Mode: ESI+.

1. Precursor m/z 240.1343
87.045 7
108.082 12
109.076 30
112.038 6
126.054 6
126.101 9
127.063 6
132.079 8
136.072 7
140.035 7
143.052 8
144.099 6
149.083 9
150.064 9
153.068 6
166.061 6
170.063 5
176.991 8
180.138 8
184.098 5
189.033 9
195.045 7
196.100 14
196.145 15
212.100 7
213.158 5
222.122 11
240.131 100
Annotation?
Losses from the precursor: CO2 to 196.145. Low-mass fragments fit 109.076 C6H9N2+. No formula scored well. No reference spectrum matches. It comes off at 0.5 min.

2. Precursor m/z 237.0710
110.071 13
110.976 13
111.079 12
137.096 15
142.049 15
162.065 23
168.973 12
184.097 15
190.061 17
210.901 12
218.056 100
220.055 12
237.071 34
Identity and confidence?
Low-mass fragments fit 110.071 C5H8N3+. No formula scored well. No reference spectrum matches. It comes off at 1.4 min.

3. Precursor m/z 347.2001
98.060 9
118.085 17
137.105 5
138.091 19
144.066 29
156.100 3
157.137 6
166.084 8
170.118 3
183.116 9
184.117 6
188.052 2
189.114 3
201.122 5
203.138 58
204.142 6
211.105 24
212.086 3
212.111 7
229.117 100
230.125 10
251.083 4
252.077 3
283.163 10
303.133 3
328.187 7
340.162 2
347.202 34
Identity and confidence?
Low-mass fragments fit 144.066 C6H10NO3+, 118.085 C5H12NO2+. Tentative formulas, best first: C16H31N2O4S+ 0.25. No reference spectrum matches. It comes off at 2.3 min.

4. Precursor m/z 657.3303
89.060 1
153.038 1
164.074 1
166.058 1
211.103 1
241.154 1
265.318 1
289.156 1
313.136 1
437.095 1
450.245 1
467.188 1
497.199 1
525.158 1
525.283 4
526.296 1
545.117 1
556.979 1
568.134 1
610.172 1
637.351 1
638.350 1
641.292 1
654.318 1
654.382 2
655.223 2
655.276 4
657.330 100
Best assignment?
Tentative composition C27H54NaO16+. This ion alone may not settle the call. It comes off at 2.8 min.

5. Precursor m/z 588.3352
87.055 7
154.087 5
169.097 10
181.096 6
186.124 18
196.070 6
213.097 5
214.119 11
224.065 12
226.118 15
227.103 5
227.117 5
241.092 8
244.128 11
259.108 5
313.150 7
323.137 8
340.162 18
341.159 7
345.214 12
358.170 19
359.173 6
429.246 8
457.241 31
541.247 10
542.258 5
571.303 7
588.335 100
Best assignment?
Low-mass fragments fit 154.087 C8H12NO2+, 87.055 C3H7N2O+. No formula scored well. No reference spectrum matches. It comes off at 2.9 min.

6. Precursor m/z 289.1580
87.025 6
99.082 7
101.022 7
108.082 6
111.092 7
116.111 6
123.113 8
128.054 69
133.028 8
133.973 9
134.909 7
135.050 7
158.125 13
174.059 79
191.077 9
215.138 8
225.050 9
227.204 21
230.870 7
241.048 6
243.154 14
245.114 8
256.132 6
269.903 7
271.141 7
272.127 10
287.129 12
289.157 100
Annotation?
Low-mass fragments fit 111.092 C6H11N2+, 108.082 C7H10N+. No formula scored well. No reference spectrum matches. It comes off at 3.2 min.

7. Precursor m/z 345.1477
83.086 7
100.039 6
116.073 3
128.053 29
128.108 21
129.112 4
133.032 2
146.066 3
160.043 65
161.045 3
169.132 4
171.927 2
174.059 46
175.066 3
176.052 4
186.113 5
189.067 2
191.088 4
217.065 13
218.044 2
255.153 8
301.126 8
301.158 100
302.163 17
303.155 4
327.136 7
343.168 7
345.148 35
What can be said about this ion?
Losses from the precursor: CO2 to 301.158. Tentative formulas, best first: C15H25N2O5S+ 0.56. Top candidate: [M+H]+ of C15H24N2O5S. Assuming C15H25N2O5S+: fragment formulas: 327.136 C15H23N2O4S+, 301.158 C14H25N2O3S+, 255.153 C13H23N2OS+, 217.065 C8H13N2O3S+, 174.059 C7H12NO2S+, 160.043 C6H10NO2S+, 128.053 C6H10NS+, 100.039 C4H6NO2+, 83.086 C6H11+. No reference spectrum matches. It comes off at 3.4 min.

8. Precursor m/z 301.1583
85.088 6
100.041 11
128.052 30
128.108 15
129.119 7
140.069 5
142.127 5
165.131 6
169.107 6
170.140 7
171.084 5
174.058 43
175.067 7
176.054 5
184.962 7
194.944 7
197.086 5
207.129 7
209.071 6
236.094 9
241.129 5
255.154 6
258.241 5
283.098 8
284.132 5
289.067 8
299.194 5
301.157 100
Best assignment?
Tentative composition C14H25N2O3S+. It comes off at 3.4 min.

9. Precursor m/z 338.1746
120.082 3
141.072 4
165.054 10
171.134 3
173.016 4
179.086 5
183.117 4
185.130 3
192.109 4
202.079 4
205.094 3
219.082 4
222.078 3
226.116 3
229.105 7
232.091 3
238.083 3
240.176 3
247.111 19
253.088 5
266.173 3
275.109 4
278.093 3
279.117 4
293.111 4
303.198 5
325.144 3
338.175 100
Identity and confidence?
Ion formula C21H24NO3+; adduct and structure open. It comes off at 3.8 min.

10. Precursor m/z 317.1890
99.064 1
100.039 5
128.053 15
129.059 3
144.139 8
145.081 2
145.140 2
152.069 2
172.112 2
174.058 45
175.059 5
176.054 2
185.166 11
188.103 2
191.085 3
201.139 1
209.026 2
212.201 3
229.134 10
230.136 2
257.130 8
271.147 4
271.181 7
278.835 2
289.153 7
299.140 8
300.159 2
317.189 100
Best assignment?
Tentative formulas, best first: C15H29N2O3S+ 0.51. Top candidate: [M+H]+ of C15H28N2O3S. Assuming C15H29N2O3S+: main product ions: 271.147 C13H23N2O2S+, 212.201 C13H26NO+, 191.085 C7H15N2O2S+, 174.058 C7H12NO2S+, 128.053 C6H10NS+, 100.039 C4H6NO2+. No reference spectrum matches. It comes off at 4.0 min.

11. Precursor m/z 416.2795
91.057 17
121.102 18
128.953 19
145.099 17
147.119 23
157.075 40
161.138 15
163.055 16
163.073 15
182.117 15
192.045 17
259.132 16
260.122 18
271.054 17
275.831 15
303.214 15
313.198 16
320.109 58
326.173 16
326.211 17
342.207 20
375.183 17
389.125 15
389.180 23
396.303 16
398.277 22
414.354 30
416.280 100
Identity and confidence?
Low-mass fragments fit 157.075 C10H9N2+, 121.102 C9H13+. No formula scored well. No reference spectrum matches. It comes off at 4.3 min.

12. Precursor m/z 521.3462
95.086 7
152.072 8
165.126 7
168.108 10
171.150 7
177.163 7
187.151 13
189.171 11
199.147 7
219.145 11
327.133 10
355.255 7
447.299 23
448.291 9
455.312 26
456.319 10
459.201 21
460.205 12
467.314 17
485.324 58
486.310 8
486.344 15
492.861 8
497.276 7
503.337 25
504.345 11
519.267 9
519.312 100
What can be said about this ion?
Tentative composition C30H49O7+. Much of the strong signal is not assigned to this ion. It comes off at 4.4 min.

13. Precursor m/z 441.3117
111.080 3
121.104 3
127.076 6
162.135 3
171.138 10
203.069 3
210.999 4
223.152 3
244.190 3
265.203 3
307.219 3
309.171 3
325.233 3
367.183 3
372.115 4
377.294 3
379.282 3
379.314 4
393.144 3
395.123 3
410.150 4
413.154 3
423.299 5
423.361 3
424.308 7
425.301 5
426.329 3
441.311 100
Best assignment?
Tentative composition C27H41N2O3+. This scan alone may not settle the call. It comes off at 5.0 min.

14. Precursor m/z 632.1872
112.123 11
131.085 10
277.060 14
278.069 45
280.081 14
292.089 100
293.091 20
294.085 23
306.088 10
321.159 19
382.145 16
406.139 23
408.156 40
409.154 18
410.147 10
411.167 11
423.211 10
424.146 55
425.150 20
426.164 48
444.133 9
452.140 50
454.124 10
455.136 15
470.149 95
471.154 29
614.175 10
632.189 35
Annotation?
Low-mass fragments fit 131.085 C10H11+. Tentative formulas, best first: C32H30N3O11+ 0.14. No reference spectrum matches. It comes off at 5.1 min.

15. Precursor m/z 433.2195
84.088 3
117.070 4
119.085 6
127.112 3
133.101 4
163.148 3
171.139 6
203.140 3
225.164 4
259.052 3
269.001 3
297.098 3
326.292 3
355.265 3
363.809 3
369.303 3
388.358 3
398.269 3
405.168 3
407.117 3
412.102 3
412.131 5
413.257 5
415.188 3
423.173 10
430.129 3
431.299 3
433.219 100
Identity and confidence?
Low-mass fragments fit 163.148 C12H19+, 133.101 C10H13+, 127.112 C8H15O+, 119.085 C9H11+, 117.070 C9H9+. No formula scored well. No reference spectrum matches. It comes off at 5.1 min.

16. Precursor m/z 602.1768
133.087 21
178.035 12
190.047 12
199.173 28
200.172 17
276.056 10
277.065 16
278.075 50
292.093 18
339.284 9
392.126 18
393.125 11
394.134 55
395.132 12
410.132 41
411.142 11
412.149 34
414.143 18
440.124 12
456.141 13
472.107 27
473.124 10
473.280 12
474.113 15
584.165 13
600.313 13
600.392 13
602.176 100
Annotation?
Losses from the precursor: H2O to 584.165, C6H10O5 to 440.124. Low-mass fragments fit 133.087 C6H13O3+. Commonly read as 133.087 (polyethylene glycol unit), though other structures fit. Tentative formulas, best first: C31H28N3O10+ 0.12. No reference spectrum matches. It comes off at 5.6 min.

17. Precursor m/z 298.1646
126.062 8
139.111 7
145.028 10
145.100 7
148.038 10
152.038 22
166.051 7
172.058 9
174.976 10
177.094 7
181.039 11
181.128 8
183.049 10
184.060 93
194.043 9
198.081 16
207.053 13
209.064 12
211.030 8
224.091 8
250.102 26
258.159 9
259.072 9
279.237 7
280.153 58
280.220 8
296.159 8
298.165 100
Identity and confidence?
Ion C15H24NO5+, likely [M+H]+ of C15H23NO5; structure open. (p = 0.81). It comes off at 5.6 min.
Possible structures for C15H23NO5 [M+H]+ (probability): 0.21 CCC(C)CC(C)C(=O)c1c(O)c(OC)c(OC)[nH]c1=O | 0.79 not listed
Peaks: 139.111 = C9H15O+ (C6H9NO4 lost) | 145.028 = C9H5O2+ (C6H19NO3 lost) | 145.100 = C11H13+ (C4H11NO5 lost) | 184.060 = C8H10NO4+ (C7H14O lost) | 224.091 = C11H14NO4+ (C4H10O lost) | 280.153 = C15H22NO4+ (H2O lost)

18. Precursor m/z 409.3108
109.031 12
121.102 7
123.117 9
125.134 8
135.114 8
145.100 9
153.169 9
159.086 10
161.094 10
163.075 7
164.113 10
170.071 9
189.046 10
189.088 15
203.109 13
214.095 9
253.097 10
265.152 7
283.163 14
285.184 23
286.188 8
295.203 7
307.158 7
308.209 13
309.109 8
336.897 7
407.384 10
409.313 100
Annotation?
Low-mass fragments fit 123.117 C9H15+, 121.102 C9H13+. No formula scored well. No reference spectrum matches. It comes off at 8.2 min.

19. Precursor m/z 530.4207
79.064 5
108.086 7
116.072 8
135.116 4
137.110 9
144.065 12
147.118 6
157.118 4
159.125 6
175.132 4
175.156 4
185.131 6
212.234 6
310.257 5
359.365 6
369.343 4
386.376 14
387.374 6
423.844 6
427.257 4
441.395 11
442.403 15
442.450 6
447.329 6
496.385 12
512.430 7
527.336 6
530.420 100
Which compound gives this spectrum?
Tentative composition C33H56NO4+. It comes off at 8.9 min.

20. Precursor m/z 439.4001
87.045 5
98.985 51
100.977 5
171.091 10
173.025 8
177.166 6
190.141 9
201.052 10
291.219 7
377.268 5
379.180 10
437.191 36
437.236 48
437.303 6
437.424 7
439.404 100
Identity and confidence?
Low-mass fragments fit 171.091 C11H11N2+, 87.045 C4H7O2+. No formula scored well. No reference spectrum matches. It comes off at 10.0 min.

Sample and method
Source: Homo sapiens
Acquired on: maXis
Study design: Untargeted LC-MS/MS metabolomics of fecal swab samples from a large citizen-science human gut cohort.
Clinical group: unhealthy (not otherwise specified)
Material: feces
Extract: 90% ethanol, resuspended in 50% methanol
Data set: AmericanGut3K dataset
